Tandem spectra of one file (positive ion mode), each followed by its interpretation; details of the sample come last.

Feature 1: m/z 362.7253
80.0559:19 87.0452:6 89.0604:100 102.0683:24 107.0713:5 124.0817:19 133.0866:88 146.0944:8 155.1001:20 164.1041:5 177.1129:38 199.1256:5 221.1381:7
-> By mass alone: 89.0604 C4H9O2+. Often a marker: 89.0604 (polyethylene glycol unit); isomers are possible. Formula: undetermined. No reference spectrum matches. Elutes at 190 s.

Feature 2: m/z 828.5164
87.0446:8[C4H7O2+] 89.0607:24 131.0718:5 133.0866:41 175.0954:2[C8H15O4+] 177.1122:13[C8H17O4+] 221.1381:4[C10H21O5+] 811.4897:14[C36H75O19+ (loss of NH3)] 812.5113:4 813.4999:2 828.5151:100[C36H78NO19+ (precursor)]
-> Tentatively OCCOCCOCCOCCOCCOCCOCCOCCOCCOCCOCCOCCOCCOCCOCCOCCOCCOCCO (C36H74O19, [M+NH4]+). Confidence 0.62. Elutes at 196 s.
Possible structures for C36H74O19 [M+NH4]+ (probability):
- 0.62 OCCOCCOCCOCCOCCOCCOCCOCCOCCOCCOCCOCCOCCOCCOCCOCCOCCOCCO
- 0.38 none of these

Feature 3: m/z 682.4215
87.0450:15 89.0600:78[C4H9O2+] 131.0723:8 133.0858:63 177.1124:55[C8H17O4+] 178.1137:7 221.1362:13 265.1654:6[C12H25O6+] 353.2177:9[C16H33O8+] 397.2339:9 635.3796:11[C28H59O15+ (loss of CH5NO)] 679.4156:100 680.4146:46 682.4194:30
-> C29H64NO16+; most likely C29H60O16 as [M+NH4]+. No structure assigned. Class: Organooxygen compounds. Confidence 0.85. Elutes at 185 s.

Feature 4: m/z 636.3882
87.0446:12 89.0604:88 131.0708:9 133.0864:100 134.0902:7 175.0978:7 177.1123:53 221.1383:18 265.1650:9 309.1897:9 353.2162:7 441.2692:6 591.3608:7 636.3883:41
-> By mass alone: 131.0708 C6H11O3+, 89.0604 C4H9O2+, 87.0446 C4H7O2+. Often a marker: 89.0604 (polyethylene glycol unit); isomers are possible. Formula: undetermined. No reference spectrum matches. Elutes at 181 s.

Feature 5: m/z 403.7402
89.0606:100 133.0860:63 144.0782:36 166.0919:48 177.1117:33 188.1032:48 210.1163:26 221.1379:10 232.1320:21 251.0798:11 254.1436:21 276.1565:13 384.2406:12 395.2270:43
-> Formula: undetermined. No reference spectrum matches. Elutes at 194 s.

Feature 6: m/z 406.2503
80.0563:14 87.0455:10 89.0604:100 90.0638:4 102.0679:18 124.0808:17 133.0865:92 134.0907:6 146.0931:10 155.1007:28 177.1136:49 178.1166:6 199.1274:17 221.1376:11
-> By mass alone: 89.0604 C4H9O2+. Often a marker: 89.0604 (polyethylene glycol unit); isomers are possible. Formula: undetermined. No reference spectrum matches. Elutes at 195 s.

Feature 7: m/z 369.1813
80.0552:17 89.0603:50 102.0683:8 133.0875:31 144.0760:5 146.0956:7[C10H12N+] 155.0996:12 168.1097:6 177.1125:40 178.1158:6 221.1371:14 265.1669:7 318.1909:5 369.1813:100[C21H25N2O4+ (precursor)]
-> C21H25N2O4+; most likely C21H24N2O4 as [M+H]+. No structure assigned. Confidence 0.70. Elutes at 188 s.

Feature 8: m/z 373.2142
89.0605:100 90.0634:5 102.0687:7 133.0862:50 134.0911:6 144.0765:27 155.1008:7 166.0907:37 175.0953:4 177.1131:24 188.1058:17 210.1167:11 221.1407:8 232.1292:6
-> Reads as magnesium adduct ion (MgC11H33N4O8+). Confidence 0.58. Elutes at 189 s.

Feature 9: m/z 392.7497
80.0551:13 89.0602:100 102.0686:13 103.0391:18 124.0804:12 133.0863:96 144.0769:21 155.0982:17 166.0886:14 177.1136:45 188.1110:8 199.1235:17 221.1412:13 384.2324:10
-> By mass alone: 103.0391 C4H7O3+, 89.0602 C4H9O2+. Often a marker: 89.0602 (polyethylene glycol unit); isomers are possible. Formula: undetermined. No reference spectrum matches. Elutes at 194 s.

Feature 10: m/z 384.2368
80.0554:9 87.0448:8[C4H7O2+] 89.0605:100[C4H9O2+] 102.0686:20 111.0743:5 124.0810:17 133.0864:99 134.0892:5 146.0944:11 155.0996:33 164.1055:4 177.1122:51[C8H17O4+] 199.1277:13 221.1389:14[C10H21O5+]
-> Ion formula probably C20H34NO6+. This scan alone may not settle the call. Confidence 0.84. Elutes at 192 s.

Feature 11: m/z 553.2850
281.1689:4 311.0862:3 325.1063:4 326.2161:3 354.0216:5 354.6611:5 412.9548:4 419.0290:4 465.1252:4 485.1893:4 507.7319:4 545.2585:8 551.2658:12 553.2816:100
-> Ion formula probably C23H46NaO13+. Another ion of the same compound would help confirm this. Elutes at 185 s.

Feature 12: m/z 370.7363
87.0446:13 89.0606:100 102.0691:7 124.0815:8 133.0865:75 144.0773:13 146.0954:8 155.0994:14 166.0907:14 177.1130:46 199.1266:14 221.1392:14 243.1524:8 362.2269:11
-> By mass alone: 146.0954 C10H12N+, 87.0446 C4H7O2+. Formula: undetermined. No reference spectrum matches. Elutes at 190 s.

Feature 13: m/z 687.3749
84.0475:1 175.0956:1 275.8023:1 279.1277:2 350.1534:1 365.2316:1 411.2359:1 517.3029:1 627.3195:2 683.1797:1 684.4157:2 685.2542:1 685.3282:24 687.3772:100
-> Ion formula probably C29H60NaO16+. Another ion of the same compound would help confirm this. Elutes at 185 s.

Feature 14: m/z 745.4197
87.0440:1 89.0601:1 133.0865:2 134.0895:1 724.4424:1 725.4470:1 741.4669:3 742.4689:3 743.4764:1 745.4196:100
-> Ion formula probably C32H66NaO17+. This scan alone may not settle the call. Elutes at 191 s.

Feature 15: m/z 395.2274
89.0604:100[C4H9O2+] 124.0821:6 133.0861:83 144.0776:28 155.1010:15 166.0908:36 175.0976:6 177.1134:37 188.1040:22 199.1258:6 210.1167:12 221.1384:10[C10H21O5+] 232.1299:7 283.1728:6[C12H27O7+]
-> Ion formula probably C18H35O9+. Another ion of the same compound would help confirm this. Confidence 0.60. Elutes at 192 s.

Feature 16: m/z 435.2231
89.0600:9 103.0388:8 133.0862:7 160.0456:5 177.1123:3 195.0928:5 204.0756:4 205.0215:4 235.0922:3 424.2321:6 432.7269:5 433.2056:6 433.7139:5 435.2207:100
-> By mass alone: 103.0388 C4H7O3+, 89.0600 C4H9O2+. Often a marker: 89.0600 (polyethylene glycol unit); isomers are possible. Formula: undetermined. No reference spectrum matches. Elutes at 197 s.

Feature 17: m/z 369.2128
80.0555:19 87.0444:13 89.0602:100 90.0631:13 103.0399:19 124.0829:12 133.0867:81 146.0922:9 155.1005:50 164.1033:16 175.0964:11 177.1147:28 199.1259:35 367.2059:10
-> Reads as magnesium adduct ion (MgC15H36NO5Cl+). Confidence 0.52. Elutes at 192 s.

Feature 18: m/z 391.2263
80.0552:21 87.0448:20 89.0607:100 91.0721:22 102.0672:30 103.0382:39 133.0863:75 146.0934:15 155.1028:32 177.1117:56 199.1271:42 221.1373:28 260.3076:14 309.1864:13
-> Reads as magnesium adduct ion (MgC14H36N2O7Na+). Confidence 0.58. Elutes at 195 s.

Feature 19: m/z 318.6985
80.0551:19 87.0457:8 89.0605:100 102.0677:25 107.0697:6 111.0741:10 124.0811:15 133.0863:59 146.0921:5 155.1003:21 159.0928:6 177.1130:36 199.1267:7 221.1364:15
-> By mass alone: 107.0697 C4H11O3+, 89.0605 C4H9O2+. Often a marker: 89.0605 (polyethylene glycol unit); isomers are possible. Formula: undetermined. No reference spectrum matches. Elutes at 184 s.

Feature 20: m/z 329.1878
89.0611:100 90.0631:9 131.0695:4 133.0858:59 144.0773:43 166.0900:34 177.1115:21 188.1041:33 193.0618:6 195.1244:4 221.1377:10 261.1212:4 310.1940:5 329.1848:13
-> Ion formula probably C19H25N2O3+. This scan alone may not settle the call. Elutes at 181 s.

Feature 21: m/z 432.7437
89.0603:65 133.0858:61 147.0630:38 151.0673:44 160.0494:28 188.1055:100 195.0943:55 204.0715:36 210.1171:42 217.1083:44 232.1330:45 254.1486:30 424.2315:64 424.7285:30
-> By mass alone: 89.0603 C4H9O2+. Often a marker: 89.0603 (polyethylene glycol unit); isomers are possible. Formula: undetermined. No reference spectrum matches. Elutes at 197 s.

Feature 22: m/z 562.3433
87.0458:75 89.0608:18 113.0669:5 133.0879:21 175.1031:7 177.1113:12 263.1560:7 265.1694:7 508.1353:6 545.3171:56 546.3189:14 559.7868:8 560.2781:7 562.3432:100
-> Ion formula probably C24H52NO13+. Elutes at 192 s.

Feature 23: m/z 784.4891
87.0462:9 89.0604:41[C4H9O2+] 103.0394:3[C4H7O3+] 133.0865:42 177.1107:10[C8H17O4+] 178.1157:2 221.1361:5 507.2744:2 767.4626:20[C34H71O18+ (loss of NH3)] 768.4691:6 781.4278:4 782.4379:3 782.4750:2 784.4891:100[C34H74NO18+ (precursor)]
-> [M+NH4]+ of C34H70O18, probably HO-PEG17-OH, OCCOCCOCCOCCOCCOCCOCCOCCOCCOCCOCCOCCOCCOCCOCCOCCOCCO. Confidence 0.78. Elutes at 194 s.
Possible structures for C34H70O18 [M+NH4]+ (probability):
- 0.78 HO-PEG17-OH, OCCOCCOCCOCCOCCOCCOCCOCCOCCOCCOCCOCCOCCOCCOCCOCCOCCO
- 0.22 none of these

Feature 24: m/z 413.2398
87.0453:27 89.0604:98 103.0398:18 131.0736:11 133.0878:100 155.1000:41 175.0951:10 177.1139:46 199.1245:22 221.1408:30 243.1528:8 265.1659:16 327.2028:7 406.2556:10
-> Reads as magnesium adduct ion (MgC15H39N3O6S+). Confidence 0.61. Elutes at 197 s.

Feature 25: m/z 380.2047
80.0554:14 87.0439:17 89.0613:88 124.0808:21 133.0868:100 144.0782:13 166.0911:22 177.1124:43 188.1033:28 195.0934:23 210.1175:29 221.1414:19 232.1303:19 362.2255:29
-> Ion formula probably C20H30NO6+. This scan alone may not settle the call. Elutes at 192 s.

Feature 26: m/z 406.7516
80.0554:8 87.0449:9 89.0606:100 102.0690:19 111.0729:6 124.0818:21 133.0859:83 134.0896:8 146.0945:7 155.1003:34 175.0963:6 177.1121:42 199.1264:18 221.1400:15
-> By mass alone: 87.0449 C4H7O2+. Formula: undetermined. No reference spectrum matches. Elutes at 196 s.

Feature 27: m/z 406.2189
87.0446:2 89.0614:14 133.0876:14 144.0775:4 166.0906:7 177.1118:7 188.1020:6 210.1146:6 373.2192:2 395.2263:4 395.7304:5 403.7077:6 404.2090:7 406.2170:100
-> Ion formula probably C20H33NNaO6+. Another ion of the same compound would help confirm this. Elutes at 194 s.

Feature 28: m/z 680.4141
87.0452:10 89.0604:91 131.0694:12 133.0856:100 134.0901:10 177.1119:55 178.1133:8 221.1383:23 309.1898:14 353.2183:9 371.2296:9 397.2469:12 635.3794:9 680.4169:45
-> Tentatively HO-PEG15-OH, OCCOCCOCCOCCOCCOCCOCCOCCOCCOCCOCCOCCOCCOCCOCCO (C30H62O16, [M+H]+). The selected precursor is its M+1 isotope peak. Confidence 0.57. Elutes at 188 s.

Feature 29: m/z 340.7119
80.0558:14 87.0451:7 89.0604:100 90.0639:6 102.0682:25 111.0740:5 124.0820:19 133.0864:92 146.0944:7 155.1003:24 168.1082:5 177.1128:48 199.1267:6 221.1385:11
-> By mass alone: 89.0604 C4H9O2+. Often a marker: 89.0604 (polyethylene glycol unit); isomers are possible. Formula: undetermined. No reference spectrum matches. Elutes at 186 s.

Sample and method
Sample origin: Homo sapiens
Instrument: maXis
Preparation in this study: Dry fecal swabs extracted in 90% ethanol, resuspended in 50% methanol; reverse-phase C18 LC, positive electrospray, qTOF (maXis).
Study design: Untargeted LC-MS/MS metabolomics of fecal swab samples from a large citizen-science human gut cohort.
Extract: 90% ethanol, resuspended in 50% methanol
Clinical group: unhealthy (not otherwise specified)
Material: feces
Study: AmericanGut3K dataset
MassIVE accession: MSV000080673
